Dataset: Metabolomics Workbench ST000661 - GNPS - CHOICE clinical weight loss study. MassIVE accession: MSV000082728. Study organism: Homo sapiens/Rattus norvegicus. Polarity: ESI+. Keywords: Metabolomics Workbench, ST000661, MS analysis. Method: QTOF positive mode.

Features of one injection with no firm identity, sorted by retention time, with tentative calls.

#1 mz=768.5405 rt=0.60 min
strong (>30%): 376.261 393.288
medium (5-30%): 768.542 [C42H70N7O6+ precursor] 751.514 [C42H67N6O6+]
ID: Tentatively CC(C)(C)C(=O)Nc1cc(NC(=O)C(C)(C)C)cc(NC(=O)C(C)(C)C)c1 (C21H33N3O3, [2M+NH4]+). This ion alone may not settle the call. Estimated probability 0.56.

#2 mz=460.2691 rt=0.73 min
strong (>30%): 460.272 [C26H38NO6+ precursor] 415.213 [C24H31O6+] 119.086 [C9H11+]
medium (5-30%): 341.180 359.194 135.080 [C9H11O+] 107.087 281.138 [C15H21O5+]
weak (<5%): 400.206 375.200 295.122 442.234 419.164 419.225 129.054 147.071
ID: Ion formula probably C26H38NO6+. Estimated probability 0.59.

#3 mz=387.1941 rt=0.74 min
strong (>30%): 331.131 [C17H19N2O5+] 387.194 [C21H27N2O5+ precursor] 175.015
medium (5-30%): 275.069 231.078 [C12H11N2O3+]
weak (<5%): 227.048
ID: Ion formula probably C21H27N2O5+. This scan alone may not settle the call. Estimated probability 0.74.

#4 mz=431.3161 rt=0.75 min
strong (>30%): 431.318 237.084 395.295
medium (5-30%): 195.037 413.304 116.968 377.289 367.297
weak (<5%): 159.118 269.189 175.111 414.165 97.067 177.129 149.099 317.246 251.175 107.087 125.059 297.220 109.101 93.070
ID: Ion formula probably C27H43O4+.

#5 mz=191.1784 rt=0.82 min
strong (>30%): 135.117 [C10H15+] 191.180 [C14H23+ precursor] 119.087 121.102 [C9H13+]
medium (5-30%): 133.101 [C10H13+] 91.054 [C7H7+] 107.087 105.071 [C8H9+] 149.132 [C11H17+] 135.130 77.041 93.073 120.092 92.066 115.054 55.058 69.074 131.088 79.056 67.078 95.085 [C7H11+] 83.087 [C6H11+]
ID: Composition C14H23+; not identified further. This scan alone may not settle the call. Estimated probability 0.92.

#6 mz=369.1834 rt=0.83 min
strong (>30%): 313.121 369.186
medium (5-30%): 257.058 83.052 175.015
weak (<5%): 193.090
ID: Losses from the precursor: C4H8 to 313.121. Ranked ion formulas (unconfirmed): C21H25N2O4+ (69% of fragment height). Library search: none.

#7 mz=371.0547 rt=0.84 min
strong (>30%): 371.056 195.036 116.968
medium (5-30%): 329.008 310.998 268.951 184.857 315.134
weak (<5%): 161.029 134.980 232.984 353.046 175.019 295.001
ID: Likely metal adduct ion. Estimated probability 0.78.

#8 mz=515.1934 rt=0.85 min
strong (>30%): 515.195 [C22H38NaO8P2+ precursor] 473.147 [C19H32NaO8P2+] 409.178
weak (<5%): 195.033
ID: C22H38NaO8P2+; most likely C22H38O8P2 as [M+Na]+. No structure assigned. This ion alone may not settle the call. Estimated probability 0.74.

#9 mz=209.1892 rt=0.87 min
strong (>30%): 209.190 [C14H25O+ precursor]
medium (5-30%): 153.129 [C10H17O+] 125.097 [C8H13O+] 191.180 [C14H23+] 111.081 [C7H11O+] 135.116 [C10H15+] 109.103 95.084 167.143 [C11H19O+] 107.087 121.101 [C9H13+]
weak (<5%): 93.078 167.072 151.108 91.057 83.055 93.070 [C7H9+] 69.077 55.057 167.118 85.070 149.128
ID: Ion formula probably C14H25O+. Estimated probability 0.80.
Candidates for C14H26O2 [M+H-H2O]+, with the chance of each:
0.15 2,4,7,9-Tetramethyl-5-decyne-4,7-diol, CC(C)CC(C)(O)C#CC(C)(O)CC(C)C
0.85 none of these

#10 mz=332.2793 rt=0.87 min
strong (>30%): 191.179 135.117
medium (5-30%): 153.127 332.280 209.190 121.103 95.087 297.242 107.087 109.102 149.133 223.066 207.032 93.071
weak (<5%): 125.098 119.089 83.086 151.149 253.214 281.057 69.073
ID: Composition C18H38NO4+; not identified further. This scan alone may not settle the call. Some main peaks are unassigned, so the spectrum may be mixed.

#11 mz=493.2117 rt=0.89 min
strong (>30%): 451.166 [C19H33O8P2+] 493.212 [C22H39O8P2+ precursor] 331.131 395.105 [C15H25O8P2+]
medium (5-30%): 433.152 [C19H31O7P2+] 377.090 [C15H23O7P2+] 387.193 437.155 165.032 [C5H10O4P+] 117.014 175.014
weak (<5%): 395.137 [C16H29O7P2+] 339.035 449.737 432.897 414.903 433.188
ID: Ion formula probably C22H39O8P2+. This ion alone may not settle the call. Estimated probability 0.55.

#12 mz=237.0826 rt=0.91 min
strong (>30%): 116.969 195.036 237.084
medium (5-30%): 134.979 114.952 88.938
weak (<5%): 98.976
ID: Likely calcium adduct ion: CaC8H21O3S+. Estimated probability 0.93.

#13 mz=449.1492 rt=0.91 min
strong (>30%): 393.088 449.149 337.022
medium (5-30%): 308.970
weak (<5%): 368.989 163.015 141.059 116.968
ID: Losses from the precursor: C4H8 to 393.088. Ranked ion formulas (unconfirmed): C21H26N2O7P+ (76% of fragment height). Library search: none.

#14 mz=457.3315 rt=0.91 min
strong (>30%): 457.332 [C29H45O4+ precursor]
medium (5-30%): 271.205 [C19H27O+] 421.310 [C29H41O2+] 269.189 [C19H25O+] 439.324 [C29H43O3+]
weak (<5%): 403.307 263.214 397.118 379.299 [C27H39O+] 109.097 185.130 183.121 177.130 151.113 [C10H15O+] 229.158 [C16H21O+] 374.975 314.993 59.066 97.064 [C6H9O+] 169.130 149.097 [C10H13O+] 325.259
ID: Ion formula probably C29H45O4+. Estimated probability 0.89.

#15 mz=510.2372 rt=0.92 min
strong (>30%): 451.166 [C19H33O8P2+] 493.212 [C22H39O8P2+] 395.103 [C15H25O8P2+] 433.157 [C19H31O7P2+]
medium (5-30%): 510.241 [C22H42NO8P2+ precursor] 331.132 387.194 377.085 450.152 394.085 195.038 175.014 377.110 337.029 449.950
weak (<5%): 393.085 165.026 437.168 181.023
ID: Ion formula probably C22H42NO8P2+. This scan alone may not settle the call. Estimated probability 0.75.
